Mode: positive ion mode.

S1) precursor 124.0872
81.0449=1 (C4H5N2+)
82.0527=2
83.0605=8 (C4H7N2+)
84.0445=10
97.0761=1 (C5H9N2+)
107.0605=3 (C6H7N2+)
124.0872=100 (C6H10N3+ (precursor))
Result: The ion is C6H10N3+. tR 6.6 min.

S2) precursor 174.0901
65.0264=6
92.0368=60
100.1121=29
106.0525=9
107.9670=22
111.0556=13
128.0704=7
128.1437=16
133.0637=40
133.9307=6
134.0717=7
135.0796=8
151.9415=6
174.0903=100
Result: Fragments with one fitting formula: 134.0717 C7H8N3+, 100.1121 C6H14N+. tR 6.7 min.

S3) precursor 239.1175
69.0701=5 (C5H9+)
73.0286=4
89.0597=9
90.9767=27
118.0652=5 (C8H8N+)
123.0805=13 (C8H11O+)
135.1172=4
146.0603=27 (C9H8NO+)
147.0682=31 (C9H9NO+•)
160.0757=5 (C10H10NO+)
198.0914=10 (C13H12NO+)
211.1232=6 (C14H15N2+)
224.0944=5 (C14H12N2O+•)
239.1179=100 (C15H15N2O+ (precursor))
Result: Best ion formula, uncertain: C15H15N2O+. The call may need more than this one scan. tR 6.7 min.
